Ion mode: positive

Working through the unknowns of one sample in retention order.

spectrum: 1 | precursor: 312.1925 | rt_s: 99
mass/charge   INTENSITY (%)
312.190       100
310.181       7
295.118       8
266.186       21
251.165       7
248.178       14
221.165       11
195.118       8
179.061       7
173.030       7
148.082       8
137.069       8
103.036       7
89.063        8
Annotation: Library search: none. No formula scored well. Neutral losses: CH2O2 to 266.186.

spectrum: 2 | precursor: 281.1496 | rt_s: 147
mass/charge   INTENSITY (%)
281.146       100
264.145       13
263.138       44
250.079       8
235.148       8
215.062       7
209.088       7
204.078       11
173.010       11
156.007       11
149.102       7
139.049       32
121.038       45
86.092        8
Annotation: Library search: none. No formula scored well. Neutral losses: H2O to 263.138. Low-mass fragments fit 139.049 C6H7N2O2+.

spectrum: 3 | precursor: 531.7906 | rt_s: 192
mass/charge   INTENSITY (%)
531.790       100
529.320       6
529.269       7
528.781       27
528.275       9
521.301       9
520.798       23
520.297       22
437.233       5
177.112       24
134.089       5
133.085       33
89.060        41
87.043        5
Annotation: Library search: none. No formula scored well. Low-mass fragments fit 133.085 C6H13O3+, 89.060 C4H9O2+. Often a marker: 133.085 (polyethylene glycol unit), 89.060 (polyethylene glycol unit); isomers are possible.

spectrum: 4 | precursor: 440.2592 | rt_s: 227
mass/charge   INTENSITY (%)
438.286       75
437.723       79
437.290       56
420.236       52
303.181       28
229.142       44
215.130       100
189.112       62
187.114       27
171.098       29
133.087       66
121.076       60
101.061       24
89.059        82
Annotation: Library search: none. No formula scored well. Low-mass fragments fit 121.076 C7H9N2+, 89.059 C4H9O2+. Often a marker: 89.059 (polyethylene glycol unit); isomers are possible.

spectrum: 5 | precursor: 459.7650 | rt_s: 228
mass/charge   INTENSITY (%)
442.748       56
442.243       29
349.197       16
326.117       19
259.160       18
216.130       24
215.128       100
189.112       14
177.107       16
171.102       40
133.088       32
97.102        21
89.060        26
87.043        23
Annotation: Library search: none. No formula scored well. Low-mass fragments fit 171.102 C9H15O3+, 89.060 C4H9O2+, 87.043 C4H7O2+. Often a marker: 89.060 (polyethylene glycol unit); isomers are possible.

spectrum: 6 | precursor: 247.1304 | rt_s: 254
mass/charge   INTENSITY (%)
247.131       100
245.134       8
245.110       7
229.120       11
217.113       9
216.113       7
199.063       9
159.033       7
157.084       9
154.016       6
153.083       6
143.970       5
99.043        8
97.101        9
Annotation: Best ion formula, uncertain: C13H20NaO3+.

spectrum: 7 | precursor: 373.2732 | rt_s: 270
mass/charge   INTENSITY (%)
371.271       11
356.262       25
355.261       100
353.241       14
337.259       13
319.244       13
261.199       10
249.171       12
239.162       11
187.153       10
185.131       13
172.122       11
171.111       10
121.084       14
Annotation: The ion is C24H37O3+.

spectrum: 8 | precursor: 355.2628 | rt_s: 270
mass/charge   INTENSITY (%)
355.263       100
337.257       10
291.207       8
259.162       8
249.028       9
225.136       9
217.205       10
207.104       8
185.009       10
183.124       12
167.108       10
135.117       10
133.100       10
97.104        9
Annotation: The ion is C24H35O2+. This ion alone may not settle the call.

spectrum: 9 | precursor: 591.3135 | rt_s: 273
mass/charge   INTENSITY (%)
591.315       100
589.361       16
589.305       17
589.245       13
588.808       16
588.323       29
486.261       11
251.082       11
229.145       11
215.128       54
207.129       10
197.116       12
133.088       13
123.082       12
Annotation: Best ion formula, uncertain: C30H48NaO10+. This ion alone may not settle the call.

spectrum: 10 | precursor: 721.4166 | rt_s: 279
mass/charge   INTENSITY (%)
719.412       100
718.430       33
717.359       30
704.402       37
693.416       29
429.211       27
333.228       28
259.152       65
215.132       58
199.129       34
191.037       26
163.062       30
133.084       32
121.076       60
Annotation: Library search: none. No formula scored well. Low-mass fragments fit 121.076 C7H9N2+.

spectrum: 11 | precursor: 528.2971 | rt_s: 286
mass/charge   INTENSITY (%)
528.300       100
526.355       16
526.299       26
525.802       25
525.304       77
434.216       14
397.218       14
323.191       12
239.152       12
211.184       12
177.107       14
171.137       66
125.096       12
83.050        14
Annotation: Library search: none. No formula scored well. Low-mass fragments fit 125.096 C8H13O+, 83.050 C5H7O+.

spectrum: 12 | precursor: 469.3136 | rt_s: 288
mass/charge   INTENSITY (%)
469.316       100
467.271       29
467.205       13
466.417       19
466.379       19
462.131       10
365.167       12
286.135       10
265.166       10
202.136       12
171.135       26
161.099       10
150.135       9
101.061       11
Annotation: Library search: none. No formula scored well.

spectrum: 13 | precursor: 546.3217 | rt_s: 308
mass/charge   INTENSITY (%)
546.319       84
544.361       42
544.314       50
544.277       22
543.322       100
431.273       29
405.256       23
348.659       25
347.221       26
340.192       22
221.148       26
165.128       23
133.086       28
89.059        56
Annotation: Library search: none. No formula scored well. Low-mass fragments fit 165.128 C11H17O+, 133.086 C6H13O3+, 89.059 C4H9O2+. Often a marker: 133.086 (polyethylene glycol unit), 89.059 (polyethylene glycol unit); isomers are possible.

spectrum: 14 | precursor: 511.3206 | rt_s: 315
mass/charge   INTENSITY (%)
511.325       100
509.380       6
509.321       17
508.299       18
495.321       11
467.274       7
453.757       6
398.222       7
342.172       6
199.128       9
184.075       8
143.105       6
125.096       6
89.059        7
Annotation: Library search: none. No formula scored well. Low-mass fragments fit 125.096 C8H13O+, 89.059 C4H9O2+. Often a marker: 89.059 (polyethylene glycol unit); isomers are possible.

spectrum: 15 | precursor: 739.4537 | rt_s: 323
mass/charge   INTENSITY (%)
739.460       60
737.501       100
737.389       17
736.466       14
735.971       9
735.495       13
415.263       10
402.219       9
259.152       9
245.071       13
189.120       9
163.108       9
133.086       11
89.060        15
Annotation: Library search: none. No formula scored well. Low-mass fragments fit 133.086 C6H13O3+, 89.060 C4H9O2+.

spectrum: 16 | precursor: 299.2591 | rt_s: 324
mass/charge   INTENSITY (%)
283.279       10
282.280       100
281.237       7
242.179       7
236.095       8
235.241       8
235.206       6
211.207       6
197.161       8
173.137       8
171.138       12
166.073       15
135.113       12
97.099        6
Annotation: The ion is C18H35O3+. A better scan would help confirm this. Some main peaks are unassigned, so the spectrum may be mixed.

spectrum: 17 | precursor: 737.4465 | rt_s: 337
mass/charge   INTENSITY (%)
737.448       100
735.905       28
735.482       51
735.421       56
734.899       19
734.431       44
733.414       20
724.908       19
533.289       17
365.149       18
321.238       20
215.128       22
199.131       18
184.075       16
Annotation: Best ion formula, uncertain: C40H65O12+. A better scan would help confirm this. Some main peaks are unassigned, so the spectrum may be mixed.

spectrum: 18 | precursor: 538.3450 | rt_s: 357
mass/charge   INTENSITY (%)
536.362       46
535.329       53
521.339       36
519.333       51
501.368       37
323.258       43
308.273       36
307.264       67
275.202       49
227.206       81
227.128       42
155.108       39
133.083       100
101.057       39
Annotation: Best ion formula, uncertain: C30H49O8+. The selected precursor is its M+1 isotope peak.

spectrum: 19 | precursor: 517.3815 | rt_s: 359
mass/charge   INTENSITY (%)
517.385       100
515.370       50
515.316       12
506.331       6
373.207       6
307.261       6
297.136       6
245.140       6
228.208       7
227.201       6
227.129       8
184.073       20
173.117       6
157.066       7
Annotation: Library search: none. No formula scored well. Low-mass fragments fit 173.117 C9H17O3+.

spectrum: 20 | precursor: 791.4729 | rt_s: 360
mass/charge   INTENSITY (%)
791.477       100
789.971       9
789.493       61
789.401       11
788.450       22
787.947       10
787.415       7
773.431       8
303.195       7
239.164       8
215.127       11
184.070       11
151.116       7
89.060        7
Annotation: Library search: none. No formula scored well. Low-mass fragments fit 89.060 C4H9O2+.

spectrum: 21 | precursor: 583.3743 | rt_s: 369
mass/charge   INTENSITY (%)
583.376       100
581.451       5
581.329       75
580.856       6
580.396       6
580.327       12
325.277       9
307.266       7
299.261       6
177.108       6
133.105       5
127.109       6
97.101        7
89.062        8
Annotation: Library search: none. No formula scored well. Low-mass fragments fit 97.101 C7H13+.

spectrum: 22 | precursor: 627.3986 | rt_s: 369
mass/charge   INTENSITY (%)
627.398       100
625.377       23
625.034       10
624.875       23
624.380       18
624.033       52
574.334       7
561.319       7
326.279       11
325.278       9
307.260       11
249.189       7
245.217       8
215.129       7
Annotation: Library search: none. No formula scored well.

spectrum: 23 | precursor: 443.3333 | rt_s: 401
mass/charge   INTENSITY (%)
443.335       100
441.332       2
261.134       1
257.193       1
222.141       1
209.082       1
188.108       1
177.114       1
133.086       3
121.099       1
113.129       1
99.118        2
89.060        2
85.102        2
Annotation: Best ion formula, uncertain: C23H48NaO6+. This ion alone may not settle the call.

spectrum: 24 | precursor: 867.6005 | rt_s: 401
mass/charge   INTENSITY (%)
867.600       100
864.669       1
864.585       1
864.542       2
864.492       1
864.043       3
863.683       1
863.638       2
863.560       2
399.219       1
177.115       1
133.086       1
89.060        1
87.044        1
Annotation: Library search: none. No formula scored well. Low-mass fragments fit 133.086 C6H13O3+, 87.044 C4H7O2+. Often a marker: 133.086 (polyethylene glycol unit); isomers are possible.

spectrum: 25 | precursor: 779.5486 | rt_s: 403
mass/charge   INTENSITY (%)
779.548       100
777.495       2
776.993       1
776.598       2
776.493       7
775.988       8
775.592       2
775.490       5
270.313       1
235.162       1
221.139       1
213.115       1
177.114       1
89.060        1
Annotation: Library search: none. No formula scored well. Low-mass fragments fit 89.060 C4H9O2+.

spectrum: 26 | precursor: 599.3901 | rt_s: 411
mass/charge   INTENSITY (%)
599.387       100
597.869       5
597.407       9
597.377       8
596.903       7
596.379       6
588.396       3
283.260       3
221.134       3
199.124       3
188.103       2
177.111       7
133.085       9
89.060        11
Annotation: Best ion formula, uncertain: C34H56NaO7+. This ion alone may not settle the call.

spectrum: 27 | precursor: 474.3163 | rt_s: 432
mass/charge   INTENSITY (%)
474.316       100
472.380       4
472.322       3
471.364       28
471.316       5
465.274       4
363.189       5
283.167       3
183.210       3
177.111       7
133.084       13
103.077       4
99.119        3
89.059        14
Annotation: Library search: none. No formula scored well. Low-mass fragments fit 89.059 C4H9O2+. Often a marker: 89.059 (polyethylene glycol unit); isomers are possible.

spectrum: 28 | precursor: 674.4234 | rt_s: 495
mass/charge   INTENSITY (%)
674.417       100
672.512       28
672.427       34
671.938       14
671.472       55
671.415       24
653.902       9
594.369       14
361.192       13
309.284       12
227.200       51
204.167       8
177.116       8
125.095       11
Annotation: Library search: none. No formula scored well.

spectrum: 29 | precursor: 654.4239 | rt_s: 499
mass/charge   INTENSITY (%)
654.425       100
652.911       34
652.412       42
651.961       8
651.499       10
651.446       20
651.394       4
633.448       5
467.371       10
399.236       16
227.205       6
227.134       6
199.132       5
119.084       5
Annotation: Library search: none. No formula scored well.
